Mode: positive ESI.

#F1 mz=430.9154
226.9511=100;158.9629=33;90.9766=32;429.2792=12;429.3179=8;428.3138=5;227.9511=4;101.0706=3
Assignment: Reads as inorganic or metal-containing ion. Estimated probability 0.80. RT = 607 s

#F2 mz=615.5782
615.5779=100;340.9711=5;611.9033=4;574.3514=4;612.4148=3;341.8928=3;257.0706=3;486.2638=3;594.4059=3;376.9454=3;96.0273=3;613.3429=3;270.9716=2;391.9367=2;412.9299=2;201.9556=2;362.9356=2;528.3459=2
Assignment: Ion formula probably C38H76N2NaO2+. Another ion of the same compound would help confirm this. RT = 646 s

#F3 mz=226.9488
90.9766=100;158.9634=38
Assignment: Reads as inorganic or metal-containing ion. A better scan would help confirm this. Estimated probability 0.55. RT = 630 s

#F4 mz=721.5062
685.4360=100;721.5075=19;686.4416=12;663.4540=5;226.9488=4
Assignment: Ion formula probably C44H70N2O4P+. Another ion of the same compound would help confirm this. Much of the strong signal is not assigned to this ion. RT = 616 s

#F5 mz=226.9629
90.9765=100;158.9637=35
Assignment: Reads as inorganic or metal-containing ion. Estimated probability 0.80. RT = 640 s

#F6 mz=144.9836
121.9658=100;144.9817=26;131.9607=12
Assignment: Ion formula probably C5H2N2NaS+. A better scan would help confirm this. Much of the strong signal is not assigned to this ion. RT = 623 s

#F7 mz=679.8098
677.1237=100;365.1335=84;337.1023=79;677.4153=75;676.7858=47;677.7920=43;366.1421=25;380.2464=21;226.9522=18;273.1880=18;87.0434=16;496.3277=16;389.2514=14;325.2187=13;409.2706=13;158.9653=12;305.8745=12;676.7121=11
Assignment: Fragments with one fitting formula: 87.0434 C4H7O2+. RT = 611 s

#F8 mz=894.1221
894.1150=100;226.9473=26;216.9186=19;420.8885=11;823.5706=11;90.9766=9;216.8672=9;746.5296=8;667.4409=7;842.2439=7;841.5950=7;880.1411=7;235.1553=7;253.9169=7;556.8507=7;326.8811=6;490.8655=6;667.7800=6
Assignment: Unknown. RT = 603 s

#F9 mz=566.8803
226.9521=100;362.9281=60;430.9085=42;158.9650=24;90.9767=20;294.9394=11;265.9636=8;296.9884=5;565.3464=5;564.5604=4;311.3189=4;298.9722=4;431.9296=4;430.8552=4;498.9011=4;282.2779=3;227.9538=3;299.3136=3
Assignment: Reads as inorganic or metal-containing ion. Estimated probability 0.80. RT = 607 s

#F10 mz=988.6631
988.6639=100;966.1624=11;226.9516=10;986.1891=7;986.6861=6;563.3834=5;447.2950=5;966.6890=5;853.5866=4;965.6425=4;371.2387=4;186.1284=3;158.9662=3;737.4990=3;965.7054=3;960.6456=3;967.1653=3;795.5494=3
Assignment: Not annotated. RT = 601 s

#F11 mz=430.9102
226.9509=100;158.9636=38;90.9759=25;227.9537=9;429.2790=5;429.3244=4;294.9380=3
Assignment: Reads as inorganic or metal-containing ion. Estimated probability 0.80. RT = 635 s

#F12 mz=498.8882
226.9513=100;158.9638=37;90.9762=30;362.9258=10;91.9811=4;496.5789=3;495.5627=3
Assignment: Reads as inorganic or metal-containing ion. Estimated probability 0.80. RT = 644 s

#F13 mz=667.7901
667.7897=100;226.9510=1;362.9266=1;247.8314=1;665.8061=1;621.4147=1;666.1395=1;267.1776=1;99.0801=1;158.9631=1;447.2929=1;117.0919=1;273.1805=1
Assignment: Reads as inorganic or metal-containing ion. Estimated probability 0.80. RT = 600 s

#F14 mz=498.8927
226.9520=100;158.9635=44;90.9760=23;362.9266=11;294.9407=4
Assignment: Reads as inorganic or metal-containing ion. Estimated probability 0.80. RT = 623 s

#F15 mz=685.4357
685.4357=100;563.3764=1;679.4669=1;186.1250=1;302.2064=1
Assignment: Ion formula probably C42H63NaO4P+. Another ion of the same compound would help confirm this. RT = 616 s

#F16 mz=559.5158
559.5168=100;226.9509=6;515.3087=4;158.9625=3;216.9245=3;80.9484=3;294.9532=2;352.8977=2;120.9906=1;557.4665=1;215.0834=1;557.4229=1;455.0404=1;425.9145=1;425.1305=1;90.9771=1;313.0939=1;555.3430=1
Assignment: The ion is C34H68N2NaO2+. Another ion of the same compound would help confirm this. RT = 623 s

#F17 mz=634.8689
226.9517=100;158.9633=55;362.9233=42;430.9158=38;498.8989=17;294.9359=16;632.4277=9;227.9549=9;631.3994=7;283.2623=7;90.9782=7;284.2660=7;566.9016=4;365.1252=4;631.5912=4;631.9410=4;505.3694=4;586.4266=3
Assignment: Reads as inorganic or metal-containing ion. Estimated probability 0.80. RT = 639 s

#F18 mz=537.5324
282.2780=100 (C18H36NO+);537.5329=68 (precursor);299.3031=26;281.2922=24;283.2821=18;284.2826=4;226.9507=4;401.9411=4;265.9643=4;336.9491=4;535.2878=4;535.6013=3
Assignment: Tentatively N-[2-(hexadecanoylamino)ethyl]hexadecanamide, CCCCCCCCCCCCCCCC(=O)NCCNC(=O)CCCCCCCCCCCCCCC or a related isomer (C34H68N2O2, [M+H]+). A better scan would help confirm this. Estimated probability 0.67. RT = 624 s.
Structure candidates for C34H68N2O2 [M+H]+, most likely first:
  N-[2-(hexadecanoylamino)ethyl]hexadecanamide, CCCCCCCCCCCCCCCC(=O)NCCNC(=O)CCCCCCCCCCCCCCC: 0.67
  none of these: 0.33

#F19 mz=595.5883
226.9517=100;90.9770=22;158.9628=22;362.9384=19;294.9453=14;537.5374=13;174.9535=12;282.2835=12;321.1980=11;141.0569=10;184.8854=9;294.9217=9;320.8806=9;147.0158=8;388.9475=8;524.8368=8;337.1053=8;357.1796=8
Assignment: Reads as inorganic or metal-containing ion. Estimated probability 0.65. RT = 627 s

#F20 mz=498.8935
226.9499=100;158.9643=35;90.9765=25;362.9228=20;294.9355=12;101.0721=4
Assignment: Reads as inorganic or metal-containing ion. Estimated probability 0.80. RT = 648 s

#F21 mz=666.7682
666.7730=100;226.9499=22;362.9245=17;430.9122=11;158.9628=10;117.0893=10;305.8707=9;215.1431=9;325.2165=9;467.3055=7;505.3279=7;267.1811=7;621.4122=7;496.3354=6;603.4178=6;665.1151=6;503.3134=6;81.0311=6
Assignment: Reads as inorganic or metal-containing ion. A better scan would help confirm this. Estimated probability 0.78. RT = 602 s

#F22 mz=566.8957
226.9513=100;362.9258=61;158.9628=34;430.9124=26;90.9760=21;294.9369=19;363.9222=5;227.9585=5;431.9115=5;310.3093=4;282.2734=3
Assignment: Reads as inorganic or metal-containing ion. Estimated probability 0.80. RT = 639 s

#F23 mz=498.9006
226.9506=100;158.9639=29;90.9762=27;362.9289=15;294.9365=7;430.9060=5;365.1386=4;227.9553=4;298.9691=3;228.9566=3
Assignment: Reads as inorganic or metal-containing ion. Estimated probability 0.80. RT = 646 s

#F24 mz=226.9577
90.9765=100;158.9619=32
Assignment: Reads as inorganic or metal-containing ion. A better scan would help confirm this. Estimated probability 0.78. RT = 623 s

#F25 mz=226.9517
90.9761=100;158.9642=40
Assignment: Likely salt cluster ion: C3HO4F3Na3+. Estimated probability 0.97. RT = 634 s

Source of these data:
Species: Homo sapiens
MS platform: maXis
Preparation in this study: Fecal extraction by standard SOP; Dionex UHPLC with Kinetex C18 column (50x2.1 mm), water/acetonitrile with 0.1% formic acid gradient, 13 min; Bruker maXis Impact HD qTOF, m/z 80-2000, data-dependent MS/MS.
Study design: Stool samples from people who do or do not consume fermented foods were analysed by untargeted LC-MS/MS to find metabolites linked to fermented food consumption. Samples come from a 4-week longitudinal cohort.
Run details: material: feces
Project: Danone fermentation study
